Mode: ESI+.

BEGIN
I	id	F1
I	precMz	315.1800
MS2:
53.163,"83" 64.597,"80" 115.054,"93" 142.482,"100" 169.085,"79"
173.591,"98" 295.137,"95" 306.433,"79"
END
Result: Best ion formula, uncertain: C16H27O6+. Another ion of the same compound would help confirm this. Much of the strong signal is not assigned to this ion. RT = 0.6 min CE 30.

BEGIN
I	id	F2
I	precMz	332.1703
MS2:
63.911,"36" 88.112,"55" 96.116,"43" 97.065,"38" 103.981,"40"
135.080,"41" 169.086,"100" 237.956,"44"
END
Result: Best ion formula, uncertain: C15H26NO7+. This scan alone may not settle the call. (p = 0.69) The spectrum may be mixed. RT = 0.6 min CE 30.

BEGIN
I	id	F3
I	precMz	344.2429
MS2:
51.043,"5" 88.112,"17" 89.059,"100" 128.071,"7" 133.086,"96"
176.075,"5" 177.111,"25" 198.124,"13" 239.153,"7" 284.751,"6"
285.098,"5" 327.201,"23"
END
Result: Best ion formula, uncertain: C18H34NO5+. This scan alone may not settle the call. (p = 0.89) The spectrum may be mixed. RT = 0.6 min CE 30.

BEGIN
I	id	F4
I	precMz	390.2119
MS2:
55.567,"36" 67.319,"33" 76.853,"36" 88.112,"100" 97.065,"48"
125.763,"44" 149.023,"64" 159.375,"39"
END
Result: The ion is C18H32NO8+. This scan alone may not settle the call. (p = 0.90) The spectrum may be mixed. RT = 0.6 min CE 30.

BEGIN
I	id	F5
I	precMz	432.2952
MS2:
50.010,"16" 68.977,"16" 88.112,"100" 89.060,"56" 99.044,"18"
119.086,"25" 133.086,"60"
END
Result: Best ion formula, uncertain: C22H42NO7+. (p = 0.67) The spectrum may be mixed. RT = 0.6 min CE 30.

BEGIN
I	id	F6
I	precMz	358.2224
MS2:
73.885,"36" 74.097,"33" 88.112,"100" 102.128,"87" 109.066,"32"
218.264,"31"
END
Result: Best ion formula, uncertain: C18H32NO6+. This scan alone may not settle the call. (p = 0.83) The spectrum may be mixed. RT = 0.6 min CE 30.

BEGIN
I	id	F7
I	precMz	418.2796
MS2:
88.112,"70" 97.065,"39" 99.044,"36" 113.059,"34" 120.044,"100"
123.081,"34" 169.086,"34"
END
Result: Best ion formula, uncertain: C21H40NO7+. (p = 0.77) The spectrum may be mixed. RT = 0.6 min CE 30.

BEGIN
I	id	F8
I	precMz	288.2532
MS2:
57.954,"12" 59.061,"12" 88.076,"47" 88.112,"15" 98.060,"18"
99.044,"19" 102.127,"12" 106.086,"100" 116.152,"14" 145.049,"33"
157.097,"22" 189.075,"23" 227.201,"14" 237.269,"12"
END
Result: Tentatively Lauryl diethanolamide, CCCCCCCCCCCC(=O)N(CCO)CCO or a related isomer (C16H33NO3, [M+H]+). (p = 0.67) The spectrum may be mixed. RT = 0.6 min CE 30.
Possible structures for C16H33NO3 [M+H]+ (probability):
- Lauryl diethanolamide, CCCCCCCCCCCC(=O)N(CCO)CCO: 44%
- none of these: 56%

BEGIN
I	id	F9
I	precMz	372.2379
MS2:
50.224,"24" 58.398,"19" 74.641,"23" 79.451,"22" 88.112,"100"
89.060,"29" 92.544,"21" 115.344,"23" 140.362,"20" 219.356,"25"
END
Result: Best ion formula, uncertain: C19H34NO6+. Another ion of the same compound would help confirm this. Much of the strong signal is not assigned to this ion. The spectrum may be mixed. RT = 0.6 min CE 30.

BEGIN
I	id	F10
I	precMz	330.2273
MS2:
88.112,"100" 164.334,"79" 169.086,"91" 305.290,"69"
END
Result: The ion is C17H32NO5+. (p = 0.98) The spectrum may be mixed. RT = 0.6 min CE 30.

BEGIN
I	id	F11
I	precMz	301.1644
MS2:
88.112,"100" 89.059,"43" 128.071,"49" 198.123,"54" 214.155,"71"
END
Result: Best ion formula, uncertain: C15H25O6+. Another ion of the same compound would help confirm this. RT = 0.6 min CE 30.

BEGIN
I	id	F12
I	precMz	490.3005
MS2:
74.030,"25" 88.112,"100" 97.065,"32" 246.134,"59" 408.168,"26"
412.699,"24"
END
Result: Small ions: 97.065 C6H9O+, 88.112 C5H14N+. Ranked ion formulas (unconfirmed): C24H44NO9+ (score 0.60, explains 61%). The spectrum may be mixed. RT = 0.6 min CE 30.

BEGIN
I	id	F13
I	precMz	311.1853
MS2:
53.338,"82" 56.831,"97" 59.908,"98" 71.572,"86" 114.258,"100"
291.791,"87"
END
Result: Best ion formula, uncertain: C17H27O5+. This scan alone may not settle the call. Much of the strong signal is not assigned to this ion. The spectrum may be mixed. RT = 0.6 min CE 30.

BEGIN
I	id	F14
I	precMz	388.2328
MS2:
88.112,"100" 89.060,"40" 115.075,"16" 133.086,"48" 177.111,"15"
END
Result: Best ion formula, uncertain: C19H34NO7+. (p = 0.86) The spectrum may be mixed. RT = 0.6 min CE 30.

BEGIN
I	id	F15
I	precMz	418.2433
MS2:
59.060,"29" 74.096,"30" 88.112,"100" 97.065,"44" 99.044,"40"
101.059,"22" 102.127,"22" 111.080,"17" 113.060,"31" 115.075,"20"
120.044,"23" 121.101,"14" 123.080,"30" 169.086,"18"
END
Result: Best ion formula, uncertain: C20H36NO8+. This scan alone may not settle the call. (p = 0.84). RT = 0.6 min CE 30.

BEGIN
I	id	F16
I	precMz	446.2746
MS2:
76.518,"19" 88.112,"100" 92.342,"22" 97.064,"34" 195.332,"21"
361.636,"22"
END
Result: Best ion formula, uncertain: C22H40NO8+. This scan alone may not settle the call. (p = 0.86) The spectrum may be mixed. RT = 0.6 min CE 30.

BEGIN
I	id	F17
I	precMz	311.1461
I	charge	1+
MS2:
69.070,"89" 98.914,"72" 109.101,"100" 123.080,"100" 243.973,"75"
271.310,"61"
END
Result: Best ion formula, uncertain: C14H24NaO6+. Another ion of the same compound would help confirm this. (p = 0.77) The spectrum may be mixed. RT = 0.6 min CE 30.

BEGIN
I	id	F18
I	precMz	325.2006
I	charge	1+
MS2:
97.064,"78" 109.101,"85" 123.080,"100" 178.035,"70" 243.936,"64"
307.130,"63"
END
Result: The ion is C18H29O5+. This scan alone may not settle the call. (p = 0.96) The spectrum may be mixed. RT = 0.6 min CE 30.

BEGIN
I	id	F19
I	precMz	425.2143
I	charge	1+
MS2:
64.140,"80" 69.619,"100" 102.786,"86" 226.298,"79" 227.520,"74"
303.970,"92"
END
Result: Best ion formula, uncertain: C20H34NaO8+. Another ion of the same compound would help confirm this. Much of the strong signal is not assigned to this ion. The spectrum may be mixed. RT = 0.6 min CE 30.

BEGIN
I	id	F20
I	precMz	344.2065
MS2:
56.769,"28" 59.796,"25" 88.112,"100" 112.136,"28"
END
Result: Best ion formula, uncertain: C17H30NO6+. This scan alone may not settle the call. (p = 0.88) The spectrum may be mixed. RT = 0.6 min CE 30.

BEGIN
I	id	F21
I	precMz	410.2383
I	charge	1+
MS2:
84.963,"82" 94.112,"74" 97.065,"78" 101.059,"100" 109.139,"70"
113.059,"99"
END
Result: Best ion formula, uncertain: C18H36NO9+. Another ion of the same compound would help confirm this. (p = 0.87). RT = 0.6 min CE 30.

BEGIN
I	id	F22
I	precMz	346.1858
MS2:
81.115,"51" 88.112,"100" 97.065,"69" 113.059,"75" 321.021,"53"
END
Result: Best ion formula, uncertain: C16H28NO7+. This scan alone may not settle the call. (p = 0.86) The spectrum may be mixed. RT = 0.6 min CE 30.

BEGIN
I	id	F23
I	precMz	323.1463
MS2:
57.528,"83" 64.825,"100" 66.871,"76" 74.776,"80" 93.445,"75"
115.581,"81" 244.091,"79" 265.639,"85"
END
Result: Best ion formula, uncertain: C15H24NaO6+. Another ion of the same compound would help confirm this. Much of the strong signal is not assigned to this ion. The spectrum may be mixed. RT = 0.6 min CE 30.

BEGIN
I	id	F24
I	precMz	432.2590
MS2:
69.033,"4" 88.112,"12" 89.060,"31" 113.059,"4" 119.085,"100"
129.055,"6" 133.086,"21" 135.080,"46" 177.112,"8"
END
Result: Best ion formula, uncertain: C21H38NO8+. This spectrum alone may not be enough to confirm it. (p = 0.57) The spectrum may be mixed. RT = 0.6 min CE 30.

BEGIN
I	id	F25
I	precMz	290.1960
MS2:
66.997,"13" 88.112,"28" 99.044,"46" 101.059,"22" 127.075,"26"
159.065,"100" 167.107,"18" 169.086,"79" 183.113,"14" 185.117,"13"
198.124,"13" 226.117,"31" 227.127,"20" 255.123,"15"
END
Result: Best ion formula, uncertain: C14H28NO5+. (p = 0.62) The spectrum may be mixed. RT = 0.6 min CE 30.

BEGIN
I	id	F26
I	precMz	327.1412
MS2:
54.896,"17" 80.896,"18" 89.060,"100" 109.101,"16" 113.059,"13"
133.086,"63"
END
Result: Best ion formula, uncertain: C14H24NaO7+. Another ion of the same compound would help confirm this. (p = 0.73) The spectrum may be mixed. RT = 0.6 min CE 30.

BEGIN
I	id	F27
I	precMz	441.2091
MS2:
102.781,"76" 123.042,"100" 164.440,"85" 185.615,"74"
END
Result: Best ion formula, uncertain: C20H34NaO9+. Another ion of the same compound would help confirm this. Much of the strong signal is not assigned to this ion. RT = 0.6 min CE 30.

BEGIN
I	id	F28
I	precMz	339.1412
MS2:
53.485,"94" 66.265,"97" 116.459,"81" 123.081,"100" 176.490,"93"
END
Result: The ion is C15H24NaO7+. Another ion of the same compound would help confirm this. Much of the strong signal is not assigned to this ion. The spectrum may be mixed. RT = 0.6 min CE 30.

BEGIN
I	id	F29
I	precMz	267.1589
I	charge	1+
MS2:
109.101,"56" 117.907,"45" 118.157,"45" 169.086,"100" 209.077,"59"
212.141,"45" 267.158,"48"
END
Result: Best ion formula, uncertain: C15H23O4+. (p = 0.85). RT = 0.6 min CE 30.

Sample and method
Organism: Caenorhabditis elegans
Acquired on: Thermo Orbitrap ID-X Tribrid
Study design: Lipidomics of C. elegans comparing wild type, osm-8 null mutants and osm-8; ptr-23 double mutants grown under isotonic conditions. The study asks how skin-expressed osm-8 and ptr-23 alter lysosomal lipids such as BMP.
Run details: time: day 1 adult; method: positive mode lipidomics, C18; material: whole worms (day 1 adults); medium: NGM plates with OP50, 51 mM NaCl; genotype: wild type
Dataset: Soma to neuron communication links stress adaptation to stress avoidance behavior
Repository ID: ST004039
